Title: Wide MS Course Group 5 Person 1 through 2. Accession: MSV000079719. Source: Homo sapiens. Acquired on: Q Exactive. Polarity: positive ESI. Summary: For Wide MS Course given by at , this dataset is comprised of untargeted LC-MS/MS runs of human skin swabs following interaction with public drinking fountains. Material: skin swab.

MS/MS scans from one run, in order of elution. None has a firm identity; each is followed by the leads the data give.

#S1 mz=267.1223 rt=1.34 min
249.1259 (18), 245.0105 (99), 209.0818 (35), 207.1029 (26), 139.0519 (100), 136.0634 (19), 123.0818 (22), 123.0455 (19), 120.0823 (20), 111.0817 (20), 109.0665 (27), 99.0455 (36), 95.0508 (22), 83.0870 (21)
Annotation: Unknown.

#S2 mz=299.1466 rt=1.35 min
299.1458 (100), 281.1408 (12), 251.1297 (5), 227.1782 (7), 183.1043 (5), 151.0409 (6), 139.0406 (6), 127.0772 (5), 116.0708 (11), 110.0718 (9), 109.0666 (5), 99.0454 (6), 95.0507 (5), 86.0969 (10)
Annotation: Fragments with one fitting formula: 116.0708 C5H10NO2+, 86.0969 C5H12N+. Commonly read as 86.0969 (leucine or isoleucine immonium), though other structures fit.

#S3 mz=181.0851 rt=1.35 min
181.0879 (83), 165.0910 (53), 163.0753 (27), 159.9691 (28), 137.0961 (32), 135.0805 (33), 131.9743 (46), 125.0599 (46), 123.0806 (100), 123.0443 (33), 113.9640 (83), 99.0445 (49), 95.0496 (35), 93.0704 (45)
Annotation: Precursor loses H2O to 163.0753, CO2 to 137.0961, CH2O2 to 135.0805. Fragments with one fitting formula: 125.0599 C7H9O2+, 123.0443 C7H7O2+, 99.0445 C5H7O2+, 95.0496 C6H7O+, 93.0704 C7H9+.

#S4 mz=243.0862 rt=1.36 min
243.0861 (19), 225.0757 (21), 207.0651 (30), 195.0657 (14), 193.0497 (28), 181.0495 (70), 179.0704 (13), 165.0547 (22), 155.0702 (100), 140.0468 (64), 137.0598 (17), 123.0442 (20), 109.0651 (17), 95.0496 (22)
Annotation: Peaks explained: 207.0651 C11H11O4+, 193.0497 C10H9O4+, 181.0495 C9H9O4+, 155.0702 C8H11O3+. [M+H]+ of C11H14O6; best candidate, uncertain: 2,3-dihydroxy-1-(4-hydroxy-3,5-dimethoxyphenyl)propan-1-one, COc1cc(C(=O)C(O)CO)cc(OC)c1O.
Possible structures for C11H14O6 [M+H]+ (probability): 2,3-dihydroxy-1-(4-hydroxy-3,5-dimethoxyphenyl)propan-1-one, COc1cc(C(=O)C(O)CO)cc(OC)c1O 0.60; methyl 2-hydroxy-2-(4-hydroxy-3,5-dimethoxyphenyl)acetate, COC(=O)C(O)c1cc(OC)c(O)c(OC)c1 0.03; not listed 0.37

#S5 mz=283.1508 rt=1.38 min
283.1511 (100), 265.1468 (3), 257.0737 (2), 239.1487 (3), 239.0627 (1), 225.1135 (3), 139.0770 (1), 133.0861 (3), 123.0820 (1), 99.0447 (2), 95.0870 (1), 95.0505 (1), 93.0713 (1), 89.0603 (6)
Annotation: Tentative composition C13H24NaO5+. This scan alone may not settle the call.

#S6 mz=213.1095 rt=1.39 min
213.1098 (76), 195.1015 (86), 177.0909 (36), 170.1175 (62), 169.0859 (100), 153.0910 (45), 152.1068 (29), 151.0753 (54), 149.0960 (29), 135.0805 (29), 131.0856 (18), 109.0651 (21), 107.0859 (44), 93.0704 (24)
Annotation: Tentative composition C9H18NaO4+. This spectrum alone may not be enough to confirm it.

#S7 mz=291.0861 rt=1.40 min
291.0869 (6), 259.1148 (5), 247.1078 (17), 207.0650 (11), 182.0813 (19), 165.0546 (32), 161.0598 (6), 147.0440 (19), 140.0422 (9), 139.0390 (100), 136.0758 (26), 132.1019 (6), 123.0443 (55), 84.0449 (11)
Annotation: Fragment formulas: 165.0546 C9H9O3+, 147.0440 C9H7O2+, 139.0390 C7H7O3+, 123.0443 C7H7O2+. [M+H]+ of C15H14O6; best candidate, uncertain: epicatechin, Oc1cc(O)c2c(c1)OC(c1ccc(O)c(O)c1)C(O)C2.
Possible structures for C15H14O6 [M+H]+ (probability): epicatechin, Oc1cc(O)c2c(c1)OC(c1ccc(O)c(O)c1)C(O)C2 0.61; Oc1cc(O)c(CC2OC2c2ccc(O)c(O)c2)c(O)c1 0.03; 2-(2,3-dihydroxyphenyl)-3,4-dihydro-2H-chromene-3,5,7-triol, Oc1cc(O)c2c(c1)OC(c1cccc(O)c1O)C(O)C2 0.03; not listed 0.33

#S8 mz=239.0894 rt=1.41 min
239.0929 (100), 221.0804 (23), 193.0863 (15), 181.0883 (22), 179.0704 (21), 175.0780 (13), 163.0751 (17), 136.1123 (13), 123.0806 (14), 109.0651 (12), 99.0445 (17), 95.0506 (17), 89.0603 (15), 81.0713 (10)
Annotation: Assigned ions: 221.0804 C12H13O4+, 193.0863 C11H13O3+, 179.0704 C10H11O3+, 163.0751 C10H11O2+, 99.0445 C5H7O2+, 89.0603 C4H9O2+. Tentative composition C12H15O5+.

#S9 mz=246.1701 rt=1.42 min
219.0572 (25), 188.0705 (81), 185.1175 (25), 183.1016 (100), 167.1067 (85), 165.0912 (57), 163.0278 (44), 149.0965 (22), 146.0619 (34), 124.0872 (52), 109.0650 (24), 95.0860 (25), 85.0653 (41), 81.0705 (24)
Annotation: Peaks explained: 183.1016 C10H15O3+, 167.1067 C10H15O2+, 165.0912 C10H13O2+, 85.0653 C5H9O+. Tentative composition C12H24NO4+.

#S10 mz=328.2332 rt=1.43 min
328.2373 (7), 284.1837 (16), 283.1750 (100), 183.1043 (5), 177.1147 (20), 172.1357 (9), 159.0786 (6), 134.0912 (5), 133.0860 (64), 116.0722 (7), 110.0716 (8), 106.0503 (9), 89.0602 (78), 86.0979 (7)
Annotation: Peaks explained: 283.1750 C12H27O7+, 133.0860 C6H13O3+, 89.0602 C4H9O2+. Tentative composition C14H34NO7+. Class: Organooxygen compounds.

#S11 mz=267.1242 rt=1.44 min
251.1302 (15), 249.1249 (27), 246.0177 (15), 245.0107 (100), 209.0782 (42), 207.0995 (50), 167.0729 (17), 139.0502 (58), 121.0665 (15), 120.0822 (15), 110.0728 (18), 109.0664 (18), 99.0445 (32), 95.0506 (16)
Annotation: Precursor loses C6H10O4 to 121.0665. Fragments with one fitting formula: 99.0445 C5H7O2+.

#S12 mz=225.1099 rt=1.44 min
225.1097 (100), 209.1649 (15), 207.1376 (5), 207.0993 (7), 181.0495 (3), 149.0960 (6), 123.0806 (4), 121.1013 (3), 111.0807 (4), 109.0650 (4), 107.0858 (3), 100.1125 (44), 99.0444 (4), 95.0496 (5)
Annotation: Assigned ions: 207.0993 C10H16NaO3+, 149.0960 C10H13O+, 111.0807 C7H11O+, 95.0496 C6H7O+. Tentative composition C10H18NaO4+.

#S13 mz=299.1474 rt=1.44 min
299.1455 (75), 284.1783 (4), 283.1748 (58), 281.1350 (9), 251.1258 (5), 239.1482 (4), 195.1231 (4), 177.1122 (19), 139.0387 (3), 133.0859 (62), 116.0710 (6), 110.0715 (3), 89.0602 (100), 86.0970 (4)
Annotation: Fragments with one fitting formula: 116.0710 C5H10NO2+, 89.0602 C4H9O2+. Commonly read as 89.0602 (polyethylene glycol unit), though other structures fit.

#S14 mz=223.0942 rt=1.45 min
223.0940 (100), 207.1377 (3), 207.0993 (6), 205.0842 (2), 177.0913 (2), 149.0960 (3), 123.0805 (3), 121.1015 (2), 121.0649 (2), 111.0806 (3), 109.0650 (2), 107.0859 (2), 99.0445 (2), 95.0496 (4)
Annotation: Main product ions: 205.0842 C10H14NaO3+, 149.0960 C10H13O+, 111.0806 C7H11O+, 107.0859 C8H11+, 99.0445 C5H7O2+, 95.0496 C6H7O+. Tentative composition C10H16NaO4+.

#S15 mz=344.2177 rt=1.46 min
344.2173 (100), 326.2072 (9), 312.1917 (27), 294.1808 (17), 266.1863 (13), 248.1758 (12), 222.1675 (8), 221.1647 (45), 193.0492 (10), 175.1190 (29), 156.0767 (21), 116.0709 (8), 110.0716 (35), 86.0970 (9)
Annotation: Precursor loses H2O to 326.2072, CH4O to 312.1917. Fragments with one fitting formula: 156.0767 C6H10N3O2+, 116.0709 C5H10NO2+, 86.0970 C5H12N+. Commonly read as 86.0970 (leucine or isoleucine immonium), though other structures fit.
